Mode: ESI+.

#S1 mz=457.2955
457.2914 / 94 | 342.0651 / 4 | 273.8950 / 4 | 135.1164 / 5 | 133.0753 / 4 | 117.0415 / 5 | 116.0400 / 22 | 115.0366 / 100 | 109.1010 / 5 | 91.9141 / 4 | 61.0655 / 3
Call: Ion formula probably C28H41O5+. A better scan would help confirm this. It comes off at 7.0 min.

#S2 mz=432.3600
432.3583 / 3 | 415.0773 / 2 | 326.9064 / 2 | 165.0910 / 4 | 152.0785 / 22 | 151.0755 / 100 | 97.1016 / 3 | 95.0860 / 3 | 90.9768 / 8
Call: Ranked ion formulas (unconfirmed): C24H51NO3P+, score 0.14. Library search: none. It comes off at 7.5 min.

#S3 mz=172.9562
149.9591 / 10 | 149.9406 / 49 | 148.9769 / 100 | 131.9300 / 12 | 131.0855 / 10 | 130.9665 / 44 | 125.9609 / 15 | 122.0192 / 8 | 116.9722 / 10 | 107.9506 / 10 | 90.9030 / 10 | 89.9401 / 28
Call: Reads as inorganic or metal-containing ion. It comes off at 7.2 min.

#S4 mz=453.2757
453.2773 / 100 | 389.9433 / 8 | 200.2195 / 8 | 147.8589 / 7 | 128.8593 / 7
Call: Ion formula C27H42KO3+; adduct and structure open. Another ion of the same compound would help confirm this. It comes off at 7.2 min.

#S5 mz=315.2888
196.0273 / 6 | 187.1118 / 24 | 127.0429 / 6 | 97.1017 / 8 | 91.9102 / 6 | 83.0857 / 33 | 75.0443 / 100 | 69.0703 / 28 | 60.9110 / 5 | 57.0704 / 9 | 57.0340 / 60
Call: A weak lead: MG O-16:1, C19H38O3, [M+H]+. It comes off at 7.1 min.
Annotated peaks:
  57.0340 = C3H5O+
  57.0704 = C4H9+
  69.0703 = C5H9+
  75.0443 = C3H7O2+
  83.0857 = C6H11+
  97.1017 = C7H13+

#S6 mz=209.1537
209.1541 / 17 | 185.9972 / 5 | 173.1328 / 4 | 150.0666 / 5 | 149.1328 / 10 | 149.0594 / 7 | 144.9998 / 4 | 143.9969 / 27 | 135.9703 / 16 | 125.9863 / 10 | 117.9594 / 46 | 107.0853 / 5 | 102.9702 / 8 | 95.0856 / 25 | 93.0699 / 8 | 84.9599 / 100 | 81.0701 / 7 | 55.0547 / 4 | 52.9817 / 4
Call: Ion formula C13H21O2+; adduct and structure open. A better scan would help confirm this. Much of the strong signal is not assigned to this ion. It comes off at 6.8 min.

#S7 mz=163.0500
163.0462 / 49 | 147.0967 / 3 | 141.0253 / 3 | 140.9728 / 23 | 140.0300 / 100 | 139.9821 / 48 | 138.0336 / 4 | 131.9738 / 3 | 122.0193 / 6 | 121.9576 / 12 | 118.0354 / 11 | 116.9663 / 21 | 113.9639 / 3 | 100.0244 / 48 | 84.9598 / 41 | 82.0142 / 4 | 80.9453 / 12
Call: Ion formula probably C8H7N2O2+. Much of the strong signal is not assigned to this ion. It comes off at 12.1 min.

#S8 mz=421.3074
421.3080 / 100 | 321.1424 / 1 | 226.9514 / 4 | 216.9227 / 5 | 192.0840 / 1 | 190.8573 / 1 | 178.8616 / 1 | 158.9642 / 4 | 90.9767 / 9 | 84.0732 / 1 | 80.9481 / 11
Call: Ion formula C27H42NaO2+; adduct and structure open. Another ion of the same compound would help confirm this. It comes off at 7.9 min.

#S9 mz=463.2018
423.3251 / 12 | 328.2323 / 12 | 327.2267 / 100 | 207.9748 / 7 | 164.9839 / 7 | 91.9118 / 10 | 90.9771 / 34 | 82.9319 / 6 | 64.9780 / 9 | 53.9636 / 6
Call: Formula: undetermined. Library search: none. It comes off at 8.4 min.

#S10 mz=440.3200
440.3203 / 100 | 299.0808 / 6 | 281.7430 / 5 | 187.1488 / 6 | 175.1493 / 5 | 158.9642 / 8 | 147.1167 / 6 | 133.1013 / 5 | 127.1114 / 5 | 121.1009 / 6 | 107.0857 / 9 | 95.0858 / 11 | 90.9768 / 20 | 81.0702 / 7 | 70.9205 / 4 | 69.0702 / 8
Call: Low-mass fragments fit 147.1167 C11H15+, 133.1013 C10H13+, 121.1009 C9H13+, 107.0857 C8H11+, 95.0858 C7H11+, 81.0702 C6H9+, 69.0702 C5H9+. Formula: undetermined. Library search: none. It comes off at 7.3 min.

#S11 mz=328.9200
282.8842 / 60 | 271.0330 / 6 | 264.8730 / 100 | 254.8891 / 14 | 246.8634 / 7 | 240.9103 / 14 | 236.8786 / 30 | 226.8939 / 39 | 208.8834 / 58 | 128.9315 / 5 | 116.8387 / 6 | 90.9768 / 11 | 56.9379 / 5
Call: Reads as inorganic or metal-containing ion. It comes off at 12.0 min.

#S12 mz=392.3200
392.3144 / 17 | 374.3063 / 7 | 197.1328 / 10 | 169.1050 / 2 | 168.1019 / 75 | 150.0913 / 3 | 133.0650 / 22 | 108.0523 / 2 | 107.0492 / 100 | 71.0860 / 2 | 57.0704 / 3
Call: Low-mass fragments fit 107.0492 C7H7O+. Ranked ion formulas (unconfirmed): C21H46NO3S+, score 0.11. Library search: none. It comes off at 7.0 min.

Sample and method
Organism: Rattus norvegicus
MS platform: Q Exactive
Preparation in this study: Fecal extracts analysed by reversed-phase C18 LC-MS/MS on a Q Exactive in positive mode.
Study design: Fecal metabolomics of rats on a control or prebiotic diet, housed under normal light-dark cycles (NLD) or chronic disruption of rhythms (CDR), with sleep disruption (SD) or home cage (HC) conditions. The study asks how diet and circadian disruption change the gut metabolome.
Material: feces
Setting: chronic disruption of rhythms
Treatment: control diet
Title: ONR Primary - Rat - fecal
MassIVE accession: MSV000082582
